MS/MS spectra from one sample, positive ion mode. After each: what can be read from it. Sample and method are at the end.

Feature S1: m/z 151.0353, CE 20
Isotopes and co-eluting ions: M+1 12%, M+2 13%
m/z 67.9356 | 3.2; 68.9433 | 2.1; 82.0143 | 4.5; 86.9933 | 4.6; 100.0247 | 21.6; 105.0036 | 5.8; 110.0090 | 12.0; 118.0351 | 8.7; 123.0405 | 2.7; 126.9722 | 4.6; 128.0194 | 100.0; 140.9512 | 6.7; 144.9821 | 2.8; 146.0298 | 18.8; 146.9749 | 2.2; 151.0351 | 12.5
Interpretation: Reads as magnesium adduct ion (MgC5H7N2O2+). Confidence 0.79. Retention 12.3 min.

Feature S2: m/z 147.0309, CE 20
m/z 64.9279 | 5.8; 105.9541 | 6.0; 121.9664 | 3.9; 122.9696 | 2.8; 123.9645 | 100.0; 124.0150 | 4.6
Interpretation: Likely inorganic or metal-containing ion. Confidence 0.80. The spectrum may be mixed. Retention 12.3 min.

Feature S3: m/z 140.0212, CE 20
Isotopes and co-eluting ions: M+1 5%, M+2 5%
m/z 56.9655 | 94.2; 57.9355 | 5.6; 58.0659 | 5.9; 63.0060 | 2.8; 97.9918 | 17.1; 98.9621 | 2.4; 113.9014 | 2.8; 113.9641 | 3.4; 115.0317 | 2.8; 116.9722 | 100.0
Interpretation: Likely inorganic or metal-containing ion. Confidence 0.80. Retention 12.4 min.

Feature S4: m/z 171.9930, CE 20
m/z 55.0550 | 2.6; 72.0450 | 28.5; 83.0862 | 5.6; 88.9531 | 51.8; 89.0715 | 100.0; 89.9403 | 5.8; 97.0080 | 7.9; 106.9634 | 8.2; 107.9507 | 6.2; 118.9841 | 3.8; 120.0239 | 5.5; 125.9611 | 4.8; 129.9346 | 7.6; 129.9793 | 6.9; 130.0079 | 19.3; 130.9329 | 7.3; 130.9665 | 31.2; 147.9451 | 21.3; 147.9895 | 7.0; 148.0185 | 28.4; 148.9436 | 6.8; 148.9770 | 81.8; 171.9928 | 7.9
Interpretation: Reads as iron adduct ion (FeC4H8N2O2+). Confidence 0.96. Retention 12.4 min.

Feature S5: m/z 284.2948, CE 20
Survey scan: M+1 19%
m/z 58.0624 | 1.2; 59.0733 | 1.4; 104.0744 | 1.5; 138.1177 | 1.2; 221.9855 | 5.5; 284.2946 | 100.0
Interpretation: Tentative composition C18H38NO+. Retention 12.4 min.

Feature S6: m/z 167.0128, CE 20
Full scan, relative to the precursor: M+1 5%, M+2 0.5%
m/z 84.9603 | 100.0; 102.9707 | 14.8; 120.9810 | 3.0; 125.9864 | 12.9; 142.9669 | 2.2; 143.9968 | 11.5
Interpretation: Likely inorganic or metal-containing ion. Confidence 0.80. Retention 12.4 min.

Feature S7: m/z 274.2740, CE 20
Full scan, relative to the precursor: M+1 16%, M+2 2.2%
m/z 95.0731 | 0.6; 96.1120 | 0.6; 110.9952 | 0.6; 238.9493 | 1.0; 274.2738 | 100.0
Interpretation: Tentative composition C16H36NO2+. Retention 12.6 min.

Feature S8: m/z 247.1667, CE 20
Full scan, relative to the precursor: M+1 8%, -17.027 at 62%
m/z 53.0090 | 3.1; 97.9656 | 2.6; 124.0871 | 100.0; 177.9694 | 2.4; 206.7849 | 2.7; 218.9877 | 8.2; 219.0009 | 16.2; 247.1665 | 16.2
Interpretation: Ion formula C12H19N6+; adduct and structure open. A better scan would help confirm this. Confidence 0.95. Retention 12.7 min.
Fragment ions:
124.0871 C6H10N3+
247.1665 precursor

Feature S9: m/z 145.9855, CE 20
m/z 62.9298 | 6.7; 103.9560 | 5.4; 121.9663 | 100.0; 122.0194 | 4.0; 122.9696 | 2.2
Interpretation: Likely inorganic or metal-containing ion. Confidence 0.80. Retention 12.7 min.

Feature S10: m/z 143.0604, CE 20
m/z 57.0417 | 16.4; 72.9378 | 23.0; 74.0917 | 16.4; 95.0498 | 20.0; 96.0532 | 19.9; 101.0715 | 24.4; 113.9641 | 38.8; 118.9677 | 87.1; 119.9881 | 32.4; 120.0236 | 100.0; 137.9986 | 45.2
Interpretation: Formula: undetermined. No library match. The spectrum may be mixed. Retention 12.7 min.

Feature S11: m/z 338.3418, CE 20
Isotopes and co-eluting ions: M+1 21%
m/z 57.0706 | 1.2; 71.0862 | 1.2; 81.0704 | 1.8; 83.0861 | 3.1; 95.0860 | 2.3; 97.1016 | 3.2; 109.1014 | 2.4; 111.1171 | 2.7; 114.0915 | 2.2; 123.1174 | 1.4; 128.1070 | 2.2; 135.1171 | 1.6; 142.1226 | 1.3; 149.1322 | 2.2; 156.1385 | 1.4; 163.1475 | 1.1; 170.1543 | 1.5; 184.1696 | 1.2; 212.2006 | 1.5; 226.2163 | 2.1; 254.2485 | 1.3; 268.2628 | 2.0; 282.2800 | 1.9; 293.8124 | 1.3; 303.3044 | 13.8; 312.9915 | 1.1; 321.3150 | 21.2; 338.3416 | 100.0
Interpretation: A weak lead: FA 22:1 amide, C22H43NO, [M+H]+. Confidence 0.51. Retention 12.7 min.
Fragment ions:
57.0706 C4H9+
71.0862 C5H11+
81.0704 C6H9+
83.0861 C6H11+
95.0860 C7H11+
97.1016 C7H13+
109.1014 C8H13+
111.1171 C8H15+
114.0915 C6H12NO+
123.1174 C9H15+
128.1070 C7H14NO+
135.1171 C10H15+
142.1226 C8H16NO+
149.1322 C11H17+
156.1385 C9H18NO+
170.1543 C10H20NO+
184.1696 C11H22NO+
212.2006 C13H26NO+
226.2163 C14H28NO+
254.2485 C16H32NO+
282.2800 C18H36NO+
321.3150 C22H41O+
338.3416 precursor

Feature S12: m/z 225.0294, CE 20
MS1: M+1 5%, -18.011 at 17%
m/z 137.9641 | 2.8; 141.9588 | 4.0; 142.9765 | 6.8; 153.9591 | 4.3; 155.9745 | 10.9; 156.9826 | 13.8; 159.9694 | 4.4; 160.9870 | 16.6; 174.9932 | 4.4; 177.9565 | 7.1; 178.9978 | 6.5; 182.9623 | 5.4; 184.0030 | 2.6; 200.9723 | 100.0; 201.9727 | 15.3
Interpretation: Likely inorganic or metal-containing ion. Confidence 0.80. Retention 12.8 min.

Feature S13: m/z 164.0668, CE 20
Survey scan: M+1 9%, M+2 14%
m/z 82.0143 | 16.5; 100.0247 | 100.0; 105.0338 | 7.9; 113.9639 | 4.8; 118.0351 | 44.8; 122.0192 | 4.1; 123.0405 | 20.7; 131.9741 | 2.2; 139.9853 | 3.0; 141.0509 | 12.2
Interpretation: Reads as magnesium adduct ion (MgC6H10N3O+). Confidence 0.56. Retention 12.9 min.

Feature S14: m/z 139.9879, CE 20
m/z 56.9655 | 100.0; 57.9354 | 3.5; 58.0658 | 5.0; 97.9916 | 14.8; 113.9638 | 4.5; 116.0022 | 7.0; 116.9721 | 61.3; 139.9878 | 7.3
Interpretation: Likely inorganic or metal-containing ion. Confidence 0.80. The spectrum may be mixed. Retention 12.9 min.

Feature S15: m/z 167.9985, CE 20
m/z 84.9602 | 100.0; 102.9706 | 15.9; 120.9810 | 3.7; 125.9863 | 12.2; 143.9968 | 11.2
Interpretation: Likely inorganic or metal-containing ion. Confidence 0.80. The spectrum may be mixed. Retention 12.9 min.

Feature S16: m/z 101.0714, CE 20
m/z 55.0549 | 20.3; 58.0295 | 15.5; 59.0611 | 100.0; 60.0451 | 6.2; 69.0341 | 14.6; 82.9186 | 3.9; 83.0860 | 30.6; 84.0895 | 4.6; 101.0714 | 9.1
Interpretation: Ion C4H9N2O+, likely [M+H]+ of C4H8N2O; structure open. Confidence 0.89. Retention 12.9 min.
Structure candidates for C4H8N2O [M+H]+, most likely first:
0.20 CC(=O)N(C)C=N (in silico)
0.80 something else
Fragment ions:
58.0295 C2H4NO+
59.0611 C2H7N2+
60.0451 C2H6NO+
101.0714 precursor

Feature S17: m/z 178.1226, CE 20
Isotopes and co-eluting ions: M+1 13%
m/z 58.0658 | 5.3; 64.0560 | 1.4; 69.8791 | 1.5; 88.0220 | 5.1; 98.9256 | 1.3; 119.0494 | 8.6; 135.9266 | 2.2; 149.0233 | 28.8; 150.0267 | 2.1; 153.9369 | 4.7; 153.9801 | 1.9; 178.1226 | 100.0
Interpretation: Tentative composition C11H16NO+. Retention 12.9 min.

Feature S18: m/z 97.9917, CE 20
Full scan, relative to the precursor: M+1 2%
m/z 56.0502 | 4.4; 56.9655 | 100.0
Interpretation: Likely inorganic or metal-containing ion. A better scan would help confirm this. Confidence 0.78. Retention 12.9 min.

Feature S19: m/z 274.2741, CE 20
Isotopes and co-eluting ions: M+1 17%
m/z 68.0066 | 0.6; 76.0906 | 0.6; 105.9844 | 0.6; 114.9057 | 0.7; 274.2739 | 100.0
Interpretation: Ion formula C16H36NO2+; adduct and structure open. Retention 13.0 min.

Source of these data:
Mass spectrometer: Thermo Q Exactive HF hybrid Orbitrap
Run type: pooled QC
This injection: material: Phytoplankton
Dataset: Kīlauea lava fuels phytoplankton bloom in the North Pacific Ocean - study of particulate metabolites
